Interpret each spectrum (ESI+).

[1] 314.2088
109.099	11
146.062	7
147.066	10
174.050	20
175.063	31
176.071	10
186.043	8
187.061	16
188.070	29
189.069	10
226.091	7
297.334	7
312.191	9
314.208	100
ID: Best ion formula, uncertain: C20H28NO2+. It comes off at 6.7 min.

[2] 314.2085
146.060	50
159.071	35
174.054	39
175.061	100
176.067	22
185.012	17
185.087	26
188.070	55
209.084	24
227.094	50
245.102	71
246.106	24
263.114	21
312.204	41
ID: Best ion formula, uncertain: C20H28NO2+. It comes off at 5.1 min.

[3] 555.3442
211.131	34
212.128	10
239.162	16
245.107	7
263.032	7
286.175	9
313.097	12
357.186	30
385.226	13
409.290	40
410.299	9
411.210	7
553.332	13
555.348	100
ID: Best ion formula, uncertain: C28H50NaO9+. The selected precursor is its M+2 isotope peak. It comes off at 5.7 min.

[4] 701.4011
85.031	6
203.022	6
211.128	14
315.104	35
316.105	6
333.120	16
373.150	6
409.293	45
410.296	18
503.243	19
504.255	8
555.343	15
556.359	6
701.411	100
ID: Best ion formula, uncertain: C34H60NaO13+. The selected precursor is its M+2 isotope peak. It comes off at 5.4 min.

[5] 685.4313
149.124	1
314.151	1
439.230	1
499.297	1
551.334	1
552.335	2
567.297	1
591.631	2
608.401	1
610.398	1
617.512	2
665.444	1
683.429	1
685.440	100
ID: Best ion formula, uncertain: C42H63NaO4P+. This ion alone may not settle the call. It comes off at 7.6 min.

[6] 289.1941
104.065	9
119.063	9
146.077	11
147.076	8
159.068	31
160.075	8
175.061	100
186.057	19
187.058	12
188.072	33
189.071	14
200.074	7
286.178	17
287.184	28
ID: Best ion formula, uncertain: C17H25N2O2+. A better scan would help confirm this. It comes off at 6.6 min.

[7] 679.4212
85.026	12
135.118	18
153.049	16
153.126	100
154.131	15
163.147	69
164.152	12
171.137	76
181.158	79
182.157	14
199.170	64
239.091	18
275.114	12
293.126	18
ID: Tentatively CCCCCCCCCC(CC(=O)OC(CCCCCCC)CC(=O)O)OC1OC(C)C(O)C(O)C1OC1OC(C)C(O)C(O)C1O or a related isomer (C34H62O13, [M+H]+). Likely class: Fatty Acyls. It comes off at 5.4 min.
Peaks: 293.126 C12H21O8+; 275.114 C12H19O7+; 239.091 C12H15O5+; 199.170 C12H23O2+; 181.158 C12H21O+; 171.137 C10H19O2+; 163.147 C12H19+; 153.126 C10H17O+; 135.118 C10H15+
Ranked candidates for C34H62O13 [M+H]+: CCCCCCCCCC(CC(=O)OC(CCCCCCC)CC(=O)O)OC1OC(C)C(O)C(O)C1OC1OC(C)C(O)C(O)C1O: 0.18; CCCCCCCCCC(CC(=O)O)OC(=O)CC(CCCCCCC)OC1OC(C)C(O)C(O)C1OC1OC(C)C(O)C(O)C1O: 0.14; not listed: 0.68

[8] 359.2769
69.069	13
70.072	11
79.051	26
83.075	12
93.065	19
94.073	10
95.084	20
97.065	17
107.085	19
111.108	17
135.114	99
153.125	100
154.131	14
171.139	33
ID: Best ion formula, uncertain: C20H39O5+. A better scan would help confirm this. Some main peaks are unassigned, so the spectrum may be mixed. It comes off at 5.3 min.

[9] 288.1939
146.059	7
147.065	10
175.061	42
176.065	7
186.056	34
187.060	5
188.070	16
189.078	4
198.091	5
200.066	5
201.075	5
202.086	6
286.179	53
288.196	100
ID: Best ion formula, uncertain: C18H26NO2+. It comes off at 7.2 min.

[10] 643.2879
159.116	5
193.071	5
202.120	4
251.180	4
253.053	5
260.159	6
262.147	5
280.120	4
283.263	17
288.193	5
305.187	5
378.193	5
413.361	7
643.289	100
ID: C33H50NaO7P2+; most likely C33H50O7P2 as [M+Na]+. No structure assigned. This ion alone may not settle the call. It comes off at 7.1 min.
Peaks: 643.289 C33H50NaO7P2+ precursor; 283.263 C18H35O2+; 251.180 C19H23+

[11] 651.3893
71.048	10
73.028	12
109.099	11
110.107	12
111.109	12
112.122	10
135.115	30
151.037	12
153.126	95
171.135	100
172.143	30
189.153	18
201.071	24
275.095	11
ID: The ion is C32H59O13+. Some main peaks are unassigned, so the spectrum may be mixed. It comes off at 5.3 min.

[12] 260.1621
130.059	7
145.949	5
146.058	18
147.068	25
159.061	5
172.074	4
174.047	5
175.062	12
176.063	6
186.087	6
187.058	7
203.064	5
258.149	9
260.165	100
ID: Best ion formula, uncertain: C16H22NO2+. It comes off at 5.6 min.

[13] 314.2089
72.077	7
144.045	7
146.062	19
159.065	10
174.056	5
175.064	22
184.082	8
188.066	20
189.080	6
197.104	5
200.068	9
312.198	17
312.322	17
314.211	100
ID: Best ion formula, uncertain: C20H28NO2+. It comes off at 7.2 min.

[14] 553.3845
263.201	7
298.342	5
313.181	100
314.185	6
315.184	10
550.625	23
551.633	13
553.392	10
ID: Best ion formula, uncertain: C30H58NaO5S+. It comes off at 7.8 min.
Ranked candidates for C30H58O5S [M+Na]+: Didodecyl 3,3'-sulphinylbispropionate, CCCCCCCCCCCCOC(=O)CC[S+]([O-])CCC(=O)OCCCCCCCCCCCC: 0.37; not listed: 0.63

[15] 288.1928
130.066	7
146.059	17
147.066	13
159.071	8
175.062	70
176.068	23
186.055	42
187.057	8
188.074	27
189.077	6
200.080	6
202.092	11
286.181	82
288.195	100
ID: Best ion formula, uncertain: C18H26NO2+. It comes off at 8.0 min.

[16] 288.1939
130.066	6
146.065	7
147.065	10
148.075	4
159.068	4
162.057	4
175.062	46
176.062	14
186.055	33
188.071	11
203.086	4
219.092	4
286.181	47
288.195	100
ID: The ion is C18H26NO2+. It comes off at 6.2 min.

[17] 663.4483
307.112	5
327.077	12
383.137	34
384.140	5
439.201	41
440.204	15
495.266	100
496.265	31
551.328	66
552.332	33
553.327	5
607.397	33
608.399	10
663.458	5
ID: Likely Tris(2,4-di-tert-butylphenyl)phosphate, CC(C)(C)c1ccc(OP(=O)(Oc2ccc(C(C)(C)C)cc2C(C)(C)C)Oc2ccc(C(C)(C)C)cc2C(C)(C)C)c(C(C)(C)C)c1 (C42H63O4P, [M+H]+). Likely class: Organic phosphoric acids and derivatives. It comes off at 7.6 min.
Peaks: 663.458 C42H64O4P+ precursor; 607.397 C38H56O4P+ (loss of C4H8); 551.328 C34H48O4P+; 495.266 C30H40O4P+; 439.201 C26H32O4P+; 383.137 C22H24O4P+
Ranked candidates for C42H63O4P [M+H]+: Tris(2,4-di-tert-butylphenyl)phosphate, CC(C)(C)c1ccc(OP(=O)(Oc2ccc(C(C)(C)C)cc2C(C)(C)C)Oc2ccc(C(C)(C)C)cc2C(C)(C)C)c(C(C)(C)C)c1: 0.83; not listed: 0.17

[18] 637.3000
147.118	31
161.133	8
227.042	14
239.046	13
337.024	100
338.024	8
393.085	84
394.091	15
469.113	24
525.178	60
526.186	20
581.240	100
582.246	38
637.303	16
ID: Best ion formula, uncertain: C33H51O8P2+. It comes off at 6.3 min.
Peaks: 637.303 C33H51O8P2+ precursor; 581.240 C29H43O8P2+ (loss of C4H8); 525.178 C25H35O8P2+; 469.113 C21H27O8P2+; 393.085 C15H23O8P2+; 161.133 C12H17+; 147.118 C11H15+
Ranked candidates for C33H50O8P2 [M+H]+: CC(C)(C)c1ccc(OP2(=O)OCC3(CO2)COP(=O)(Oc2ccc(C(C)(C)C)cc2C(C)(C)C)OC3)c(C(C)(C)C)c1: 0.47; not listed: 0.53

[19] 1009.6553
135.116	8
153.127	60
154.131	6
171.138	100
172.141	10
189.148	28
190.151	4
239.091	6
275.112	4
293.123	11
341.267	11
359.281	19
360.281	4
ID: Best ion formula, uncertain: C52H97O18+. It comes off at 5.3 min.
Peaks: 359.281 C20H39O5+; 341.267 C20H37O4+; 293.123 C12H21O8+; 275.112 C12H19O7+; 239.091 C12H15O5+; 189.148 C10H21O3+; 171.138 C10H19O2+; 153.127 C10H17O+; 135.116 C10H15+
Ranked candidates for C26H48O9 [2M+H]+: Rha-C10-C10, CCCCCCCC(CC(=O)O)OC(=O)CC(CCCCCCC)OC1OC(C)C(O)C(O)C1O: 0.30; not listed: 0.70

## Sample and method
Species: Pseudomonas aeruginosa
Mass spectrometer: microTOF LC
Extract: ethyl acetate/methanol
Strain: PA14
Genotype: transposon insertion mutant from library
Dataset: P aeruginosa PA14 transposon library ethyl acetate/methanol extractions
